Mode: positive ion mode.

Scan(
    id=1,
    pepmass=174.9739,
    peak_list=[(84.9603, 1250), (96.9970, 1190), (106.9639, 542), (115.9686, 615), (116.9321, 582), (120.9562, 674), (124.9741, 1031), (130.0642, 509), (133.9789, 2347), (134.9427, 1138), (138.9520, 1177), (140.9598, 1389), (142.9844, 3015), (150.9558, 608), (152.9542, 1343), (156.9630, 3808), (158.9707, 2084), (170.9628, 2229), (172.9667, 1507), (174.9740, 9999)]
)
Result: Likely inorganic or metal-containing ion. Confidence 0.80. It comes off at 2.2 min.

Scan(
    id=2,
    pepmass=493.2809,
    peak_list=[(84.0817, 552, "C5H10N+"), (86.0986, 949), (98.0984, 743), (110.0699, 898), (112.1122, 991, "C7H14N+"), (119.0506, 1099), (120.0576, 650), (120.0799, 505, "C8H10N+"), (136.0734, 552), (147.1117, 510), (155.1184, 2113, "C8H15N2O+"), (171.1505, 533), (214.1905, 1005, "C11H24N3O+"), (225.0913, 622, "C15H13O2+"), (229.2027, 1968, "C11H25N4O+"), (230.2074, 472), (251.0685, 2370, "C14H9N3O2+•"), (265.0861, 7392, "C17H13O3+"), (266.0872, 1066), (297.1371, 612), (419.1963, 603, "C25H27N2O4+ loss of C3H10N2"), (450.2351, 631), (464.2525, 1594, "C27H34N3O4+ loss of CH3N"), (465.2664, 482), (466.2773, 785), (476.2620, 757), (491.2194, 500), (493.2808, 9999, "C28H37N4O4+ (precursor)")]
)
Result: [M+H]+ of C28H36N4O4; a weak lead is O=C1C2c3cc(ccc3OC2c2ccc(O)cc2)C2CC(O)=NCCCN1CCCCNCCCN2 or something close to it. Confidence 0.51. It comes off at 3.5 min.
Possible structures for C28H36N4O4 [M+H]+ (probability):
  O=C1C2c3cc(ccc3OC2c2ccc(O)cc2)C2CC(O)=NCCCN1CCCCNCCCN2, p=0.35
  O=C1CC2NCCCNCCCCN(CCCN1)C(=O)C=Cc1ccc(O)c(c1)Oc1ccc2cc1, p=0.12
  O=C1CC2NCCCNCCCCN(CCCN1)C(=O)C1c3c(cccc32)OC1c1ccc(O)cc1, p=0.11
  O=C1CC2NCCCCNCCCN(CCCN1)C(=O)C1c3cc2ccc3OC1c1ccc(O)cc1, p=0.06
  not listed, p=0.36

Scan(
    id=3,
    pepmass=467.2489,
    peak_list=[(84.0466, 399), (84.0818, 572, "C5H10N+"), (86.0966, 484, "C5H12N+"), (110.0718, 549, "C5H8N3+"), (116.0712, 733, "C5H10NO2+"), (130.0844, 341), (136.0764, 539, "C8H10NO+"), (153.0606, 385), (162.0545, 675, "C9H8NO2+"), (180.0790, 539, "C10H12O3+•"), (184.1099, 337), (191.1181, 617, "C11H15N2O+"), (193.1323, 460), (201.0876, 348, "C8H13N2O4+"), (201.1233, 528, "C9H17N2O3+"), (252.1678, 501), (296.1616, 419, "C14H22N3O4+ loss of C8H13NO3"), (318.2220, 716), (362.2052, 1346), (363.2151, 361), (379.2735, 334), (380.2195, 375), (380.2682, 341), (423.2602, 988, "C21H35N4O5+ loss of CO2"), (424.2589, 375), (425.2379, 910, "C20H33N4O6+ loss of C2H2O"), (465.1844, 815), (467.2505, 9999, "C22H35N4O7+ (precursor)")]
)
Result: Ion formula probably C22H35N4O7+. A better scan would help confirm this. Confidence 0.70. It comes off at 3.1 min.

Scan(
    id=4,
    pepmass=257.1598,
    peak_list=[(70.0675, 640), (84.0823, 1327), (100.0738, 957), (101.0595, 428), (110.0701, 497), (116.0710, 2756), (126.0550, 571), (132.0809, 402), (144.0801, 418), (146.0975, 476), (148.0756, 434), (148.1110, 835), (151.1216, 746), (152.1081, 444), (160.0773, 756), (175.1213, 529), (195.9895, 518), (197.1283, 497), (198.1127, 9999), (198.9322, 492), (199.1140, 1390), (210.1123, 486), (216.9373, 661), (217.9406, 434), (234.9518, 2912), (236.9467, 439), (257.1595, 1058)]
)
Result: By mass alone: 126.0550 C6H8NO2+, 116.0710 C5H10NO2+. It comes off at 2.8 min.

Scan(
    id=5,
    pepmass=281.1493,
    peak_list=[(84.0823, 715), (86.0975, 1266), (96.0432, 975), (117.0688, 639), (120.0821, 835), (129.1032, 506, "C6H13N2O+ loss of C8H8O3"), (130.0857, 658, "C6H12NO2+ loss of C8H9NO2"), (132.0779, 595), (135.0820, 633), (136.0901, 544), (144.0786, 494), (147.0911, 9999, "C9H11N2+ loss of C5H10O4"), (148.0936, 513), (150.0577, 608), (159.0942, 544), (163.0795, 525), (178.0872, 576, "C10H12NO2+ loss of C4H9NO2"), (189.0534, 513), (189.1393, 494, "C12H17N2+ loss of C2H4O4"), (203.1203, 494), (219.1182, 506), (237.1244, 798, "C12H17N2O3+ loss of C2H4O"), (281.1499, 5493, "C14H21N2O4+ (precursor)")]
)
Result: [M+H]+ of C14H20N2O4; a weak lead is Tyrosyl-Valine, CC(C)C(NC(=O)C(N)Cc1ccc(O)cc1)C(=O)O or something close to it. Likely class: Carboxylic acids and derivatives. A better scan would help confirm this. Confidence 0.56. It comes off at 3.0 min.

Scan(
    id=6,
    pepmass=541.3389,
    peak_list=[(112.1122, 601, "C7H14N+"), (129.1389, 1266, "C7H17N2+"), (151.0752, 657, "C9H11O2+"), (155.1176, 368, "C8H15N2O+"), (191.0698, 6303, "C11H11O3+"), (192.0742, 660), (247.1441, 441, "C14H19N2O2+"), (248.1289, 1005, "C14H18NO3+"), (249.1313, 263), (277.1891, 383), (303.1698, 708, "C17H23N2O3+"), (319.2025, 645, "C18H27N2O3+"), (320.1994, 287), (351.2736, 264), (360.2268, 496, "C20H30N3O3+ loss of C10H15NO2"), (362.2430, 745, "C20H32N3O3+ loss of C10H13NO2"), (377.2550, 3042, "C20H33N4O3+ loss of C10H12O2"), (378.2605, 622), (393.2892, 486, "C26H37N2O+ loss of C4H8N2O4"), (524.3141, 454, "C30H42N3O5+ loss of NH3"), (541.3399, 9999, "C30H45N4O5+ (precursor)")]
)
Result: Likely formula C30H44N4O5 ([M+H]+, ion C30H45N4O5+). Confidence 0.87. It comes off at 3.3 min.

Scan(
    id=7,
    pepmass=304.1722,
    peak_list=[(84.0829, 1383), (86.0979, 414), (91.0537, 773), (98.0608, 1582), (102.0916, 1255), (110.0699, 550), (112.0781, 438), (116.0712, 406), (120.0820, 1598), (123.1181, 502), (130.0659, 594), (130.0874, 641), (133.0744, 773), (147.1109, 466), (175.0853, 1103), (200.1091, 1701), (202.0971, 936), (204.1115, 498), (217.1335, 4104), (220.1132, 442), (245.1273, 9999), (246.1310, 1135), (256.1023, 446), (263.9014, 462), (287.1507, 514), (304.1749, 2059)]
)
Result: By mass alone: 130.0659 C9H8N+, 102.0916 C5H12NO+, 98.0608 C5H8NO+, 91.0537 C7H7+. It comes off at 2.8 min.

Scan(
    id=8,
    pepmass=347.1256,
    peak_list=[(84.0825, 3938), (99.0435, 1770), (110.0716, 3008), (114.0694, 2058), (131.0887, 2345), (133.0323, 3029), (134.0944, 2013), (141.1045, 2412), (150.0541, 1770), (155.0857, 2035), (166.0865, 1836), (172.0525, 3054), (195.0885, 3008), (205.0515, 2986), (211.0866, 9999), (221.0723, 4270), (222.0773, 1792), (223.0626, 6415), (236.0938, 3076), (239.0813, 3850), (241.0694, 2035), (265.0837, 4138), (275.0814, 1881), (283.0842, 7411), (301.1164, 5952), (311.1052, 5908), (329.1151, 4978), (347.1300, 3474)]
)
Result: Mass differences fit H2O to 329.1151, 2 H2O to 311.1052. By mass alone: 155.0857 C12H11+. It comes off at 3.2 min.

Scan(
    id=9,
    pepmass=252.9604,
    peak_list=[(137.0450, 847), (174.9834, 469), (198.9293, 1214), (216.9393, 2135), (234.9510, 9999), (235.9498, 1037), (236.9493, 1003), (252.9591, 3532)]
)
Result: Likely inorganic or metal-containing ion. Confidence 0.80. It comes off at 2.3 min.

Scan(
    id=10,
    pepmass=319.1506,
    peak_list=[(111.0555, 662, "C5H7N2O+"), (113.0719, 424, "C5H9N2O+"), (126.0665, 547, "C5H8N3O+ loss of C9H11N3O2"), (132.0440, 641, "C8H6NO+ loss of C6H13N5O2"), (140.0806, 539), (150.0549, 761, "C8H8NO2+ loss of C6H11N5O"), (151.0617, 437, "C6H7N4O+ loss of C8H12N2O2"), (162.0545, 807, "C9H8NO2+ loss of C5H11N5O"), (231.0770, 2147, "C12H11N2O3+ loss of C2H8N4"), (233.1419, 464), (257.1065, 531), (259.1199, 3354, "C13H15N4O2+ loss of CH4N2O"), (277.1289, 9999, "C13H17N4O3+ loss of CH2N2"), (278.1322, 1354), (284.1141, 1509, "C14H14N5O2+ loss of H2O + NH3"), (302.1230, 3440), (303.1239, 499)]
)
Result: Ion formula probably C14H19N6O3+. Confidence 0.77. It comes off at 3.1 min.

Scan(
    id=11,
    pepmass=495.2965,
    peak_list=[(84.0832, 195), (98.0967, 160, "C6H12N+"), (100.0758, 361, "C5H10NO+"), (112.1124, 679, "C7H14N+"), (129.1384, 406, "C7H17N2+"), (155.1177, 857, "C8H15N2O+"), (169.1331, 146, "C9H17N2O+"), (171.1482, 161), (213.0887, 138), (225.0912, 642, "C15H13O2+"), (229.2019, 276, "C11H25N4O+"), (253.0856, 287, "C16H13O3+"), (271.0956, 210), (324.1602, 172, "C20H22NO3+ loss of C8H17N3O"), (350.1751, 511, "C22H24NO3+ loss of C6H15N3O"), (368.1880, 112), (369.1802, 127, "C21H25N2O4+ loss of C7H14N2"), (421.2126, 968, "C25H29N2O4+ loss of C3H10N2"), (422.2144, 231), (438.2405, 167, "C25H32N3O4+ loss of C3H7N"), (452.2546, 882, "C26H34N3O4+ loss of C2H5N"), (453.2571, 264), (466.2696, 2734, "C27H36N3O4+ loss of CH3N"), (467.2733, 854), (468.2737, 124), (478.2697, 1169, "C28H36N3O4+ loss of NH3"), (479.2737, 400), (495.2969, 9999, "C28H39N4O4+ (precursor)")]
)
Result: Likely formula C28H38N4O4 ([M+H]+, ion C28H39N4O4+). Likely class: Macrolactams. Confidence 0.77. It comes off at 3.4 min.
Possible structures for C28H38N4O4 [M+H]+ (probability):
  O=C1CC2NCCCNCCCCN(CCCN1)C(=O)CCc1ccc(O)c(c1)Oc1ccc2cc1 (in silico), p=0.17
  not listed, p=0.83

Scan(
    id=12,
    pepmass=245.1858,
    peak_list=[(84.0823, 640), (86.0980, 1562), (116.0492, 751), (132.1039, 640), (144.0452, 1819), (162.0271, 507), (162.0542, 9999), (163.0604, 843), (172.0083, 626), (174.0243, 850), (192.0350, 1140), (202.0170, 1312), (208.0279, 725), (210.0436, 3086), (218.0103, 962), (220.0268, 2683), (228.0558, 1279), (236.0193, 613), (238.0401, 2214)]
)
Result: Ion formula C12H25N2O3+; adduct and structure open. A better scan would help confirm this. Some main peaks are unassigned, so the spectrum may be mixed. It comes off at 3.1 min.

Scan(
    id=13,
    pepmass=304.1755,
    peak_list=[(84.0458, 746), (84.0822, 2190), (86.0988, 859), (91.0551, 772, "C7H7+"), (98.0611, 1777, "C5H8NO+"), (100.0768, 1211), (102.0939, 1192), (110.0716, 1225, "C5H8N3+ loss of C10H14N2O2"), (111.0555, 639, "C5H7N2O+ loss of C10H15N3O"), (120.0805, 1411, "C8H10N+ loss of C7H12N4O2"), (129.1021, 806, "C6H13N2O+ loss of C9H9N3O"), (130.0649, 673, "C9H8N+ loss of C6H14N4O2"), (130.0878, 646), (144.0801, 679, "C10H10N+ loss of C5H12N4O2"), (147.0898, 586), (147.1118, 686), (172.0781, 606), (172.1094, 1518), (175.0852, 1145, "C8H9N5+•"), (180.0767, 692, "C8H10N3O2+ loss of C7H12N2"), (200.1061, 2510), (202.0943, 699), (217.1333, 5610, "C13H17N2O+ loss of C2H5N3O"), (245.1279, 9999, "C14H17N2O2+ loss of CH5N3"), (246.1288, 965), (263.9033, 965), (287.1451, 1072), (304.1729, 2164)]
)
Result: [M+H]+ of C15H21N5O2; a weak lead is N=C(N)NCCCC1NC(=O)C(Cc2ccccc2)NC1=O or something close to it. Likely class: Carboxylic acids and derivatives. A better scan would help confirm this. Confidence 0.64. It comes off at 2.9 min.
Possible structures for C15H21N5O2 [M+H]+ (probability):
  N=C(N)NCCCC1NC(=O)C(Cc2ccccc2)NC1=O, p=0.64
  not listed, p=0.36

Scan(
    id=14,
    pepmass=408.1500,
    peak_list=[(84.0806, 770, "C5H10N+"), (86.0981, 809), (110.0710, 1272), (116.0714, 753, "C5H10NO2+"), (120.0464, 742), (122.0590, 882), (123.0452, 692), (132.0455, 653, "C8H6NO+"), (134.0579, 960), (136.0418, 1244), (136.0753, 1066, "C8H10NO+"), (137.0455, 714, "C4H9O5+"), (138.0543, 1133, "C7H8NO2+"), (150.0549, 2020, "C8H8NO2+"), (151.0392, 5927, "C8H7O3+"), (152.0415, 714), (152.0701, 792, "C8H10NO2+"), (154.0511, 698), (156.0757, 765), (161.0241, 630, "C9H5O3+"), (165.0545, 664, "C9H9O3+"), (178.0497, 2824, "C9H8NO3+"), (179.0331, 9999, "C9H7O4+"), (182.0439, 2276, "C8H8NO4+"), (196.0584, 3437), (221.0413, 753), (238.0723, 2064), (316.1014, 843, "C13H18NO8+ loss of C3H8O3")]
)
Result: Likely formula C16H25NO11 ([M+H]+, ion C16H26NO11+). Confidence 0.83. It comes off at 2.9 min.
Possible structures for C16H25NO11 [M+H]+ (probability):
  COC1(C(=O)O)CC(O)C(NC(C)=O)C(C(OC(C)=O)C(O)COC(C)=O)O1 (in silico), p=0.07
  COC1(C(=O)O)CC(OC(C)=O)C(NC(C)=O)C(C(O)C(O)COC(C)=O)O1, p=0.03
  not listed, p=0.90

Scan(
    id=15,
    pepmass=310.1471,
    peak_list=[(86.9909, 610, "C3H3OS+"), (100.0219, 3015, "C4H6NS+"), (105.0003, 857, "C3H5O2S+"), (146.0269, 9999, "C5H8NO2S+ loss of C11H16O"), (147.0341, 400), (264.1397, 489), (310.1472, 5712, "C16H24NO3S+ (precursor)")]
)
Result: Ion formula probably C16H24NO3S+. A better scan would help confirm this. Confidence 0.73. It comes off at 3.1 min.
Possible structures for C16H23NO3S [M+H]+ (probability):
  CCC(C)(C)c1ccc(OCC2NC(C(=O)O)CS2)cc1, p=0.21
  Cc1ccc(C(C)(C)C)c(OCC2NC(C(=O)O)CS2)c1, p=0.04
  not listed, p=0.75

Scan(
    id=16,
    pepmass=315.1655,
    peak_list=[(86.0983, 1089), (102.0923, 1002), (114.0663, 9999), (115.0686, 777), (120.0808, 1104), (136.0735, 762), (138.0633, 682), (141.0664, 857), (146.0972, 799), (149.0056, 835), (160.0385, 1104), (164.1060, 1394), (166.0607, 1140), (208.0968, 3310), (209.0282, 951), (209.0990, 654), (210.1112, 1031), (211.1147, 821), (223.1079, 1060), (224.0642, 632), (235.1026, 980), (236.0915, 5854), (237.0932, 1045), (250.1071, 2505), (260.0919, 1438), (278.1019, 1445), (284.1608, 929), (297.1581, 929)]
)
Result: By mass alone: 146.0972 C10H12N+, 120.0808 C8H10N+, 114.0663 C4H8N3O+. It comes off at 3.3 min.

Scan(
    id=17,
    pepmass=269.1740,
    peak_list=[(93.0704, 3034, "C7H9+ loss of C8H16O4"), (95.0863, 2016, "C7H11+ loss of C8H14O4"), (105.0714, 3198), (107.0493, 9999, "C7H7O+ loss of C8H18O3"), (107.0859, 2768, "C8H11+ loss of C7H14O4"), (109.1011, 2959, "C8H13+ loss of C7H12O4"), (112.1126, 3296), (113.0700, 1501), (119.0859, 3213, "C9H11+ loss of C6H14O4"), (131.0859, 1490, "C10H11+ loss of C5H14O4"), (133.1011, 4367, "C10H13+ loss of C5H12O4"), (135.0439, 2125, "C8H7O2+ loss of C7H18O2"), (135.0812, 3403, "C9H11O+ loss of C6H14O3"), (145.1017, 1777, "C11H13+ loss of C4H12O4"), (147.1149, 2732), (149.0955, 2417, "C10H13O+ loss of C5H12O3"), (149.1321, 1468, "C11H17+ loss of C4H8O4"), (150.0670, 3674, "C9H10O2+•"), (155.1178, 5615), (159.1163, 2568, "C12H15+ loss of C3H10O4"), (163.0759, 2741), (163.1481, 1626, "C12H19+ loss of C3H6O4"), (165.0919, 2212, "C10H13O2+ loss of C5H12O2"), (173.1314, 3322), (175.1117, 1772, "C12H15O+ loss of C3H10O3"), (179.1066, 2866, "C11H15O2+ loss of C4H10O2"), (191.0703, 5351), (191.1424, 1631, "C13H19O+ loss of C2H6O3")]
)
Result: Likely formula C15H24O4 ([M+H]+, ion C15H25O4+). Confidence 0.85. It comes off at 3.3 min.
Possible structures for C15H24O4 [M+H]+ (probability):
  Deoxydihydro-artemisinin, CC1CCC2C(C)C(O)OC3OC4(C)CCC1C32O4, p=0.15
  CC1CCC2C(C)COC3OC4(C)CCC1C32OO4, p=0.05
  not listed, p=0.80

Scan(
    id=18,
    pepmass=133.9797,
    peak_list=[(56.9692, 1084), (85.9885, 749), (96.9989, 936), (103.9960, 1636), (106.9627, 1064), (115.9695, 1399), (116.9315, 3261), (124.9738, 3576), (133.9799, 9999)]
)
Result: Likely inorganic or metal-containing ion. Confidence 0.80. It comes off at 2.3 min.

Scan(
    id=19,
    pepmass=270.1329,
    peak_list=[(67.0549, 452, "C5H7+"), (70.0662, 435), (85.0662, 774), (98.0600, 828, "C5H8NO+ loss of C8H12O4"), (110.0714, 542), (125.0467, 4978, "C6H7NO2+•"), (126.0526, 452), (138.0596, 432), (140.0706, 9999, "C7H10NO2+ loss of C6H10O3"), (141.0724, 718), (180.1021, 432, "C10H14NO2+ loss of C3H6O3"), (183.1503, 1356), (211.1441, 2807), (224.1273, 6962, "C12H18NO3+ loss of CH2O2"), (225.1318, 851), (270.1340, 7499, "C13H20NO5+ (precursor)")]
)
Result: Ion formula probably C13H20NO5+. Confidence 0.53. It comes off at 2.8 min.

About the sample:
Species: Mus musculus
Mass spectrometer: maXis
Preparation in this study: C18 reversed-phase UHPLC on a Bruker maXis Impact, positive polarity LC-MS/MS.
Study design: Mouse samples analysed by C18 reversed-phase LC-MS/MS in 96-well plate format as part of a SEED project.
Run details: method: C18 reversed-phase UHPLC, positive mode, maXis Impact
Data set: SEED - select analysis files
